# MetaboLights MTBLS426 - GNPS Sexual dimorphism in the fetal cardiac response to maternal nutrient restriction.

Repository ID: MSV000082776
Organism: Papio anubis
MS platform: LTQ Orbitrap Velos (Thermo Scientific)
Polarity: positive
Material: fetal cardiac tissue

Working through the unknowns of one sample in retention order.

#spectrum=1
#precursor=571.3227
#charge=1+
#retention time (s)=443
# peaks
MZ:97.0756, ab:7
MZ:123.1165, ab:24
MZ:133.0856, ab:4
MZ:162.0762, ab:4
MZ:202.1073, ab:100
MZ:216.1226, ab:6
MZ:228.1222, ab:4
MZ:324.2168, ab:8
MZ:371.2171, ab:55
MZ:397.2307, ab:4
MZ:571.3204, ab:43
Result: Low-mass fragments fit 123.1165 C9H15+, 97.0756 C5H9N2+.

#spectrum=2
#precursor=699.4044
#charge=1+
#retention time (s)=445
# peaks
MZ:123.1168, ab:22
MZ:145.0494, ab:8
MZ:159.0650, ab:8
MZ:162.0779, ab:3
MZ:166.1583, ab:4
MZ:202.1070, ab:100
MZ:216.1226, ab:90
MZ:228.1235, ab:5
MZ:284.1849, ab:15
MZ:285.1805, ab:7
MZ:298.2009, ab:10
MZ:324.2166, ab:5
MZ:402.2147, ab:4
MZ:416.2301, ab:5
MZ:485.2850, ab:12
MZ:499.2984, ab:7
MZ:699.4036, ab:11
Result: Ranked ion formulas (unconfirmed): C35H59N2O12+ 0.09. Low-mass fragments fit 123.1168 C9H15+.

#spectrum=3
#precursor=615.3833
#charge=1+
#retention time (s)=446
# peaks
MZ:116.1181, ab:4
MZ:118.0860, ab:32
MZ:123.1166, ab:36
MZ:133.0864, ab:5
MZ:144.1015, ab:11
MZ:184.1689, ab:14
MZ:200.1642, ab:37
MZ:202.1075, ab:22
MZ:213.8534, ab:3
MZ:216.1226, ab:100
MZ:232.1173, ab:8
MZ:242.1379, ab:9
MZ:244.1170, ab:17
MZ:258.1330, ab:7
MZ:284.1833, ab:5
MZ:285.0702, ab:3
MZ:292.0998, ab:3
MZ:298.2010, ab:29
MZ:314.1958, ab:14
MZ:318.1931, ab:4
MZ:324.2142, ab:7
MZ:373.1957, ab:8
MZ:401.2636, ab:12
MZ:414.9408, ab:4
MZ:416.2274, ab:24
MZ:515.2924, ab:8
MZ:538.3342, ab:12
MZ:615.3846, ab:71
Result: Ranked ion formulas (unconfirmed): C31H55N2O10+ 0.34. Low-mass fragments fit 123.1166 C9H15+, 118.0860 C5H12NO2+.
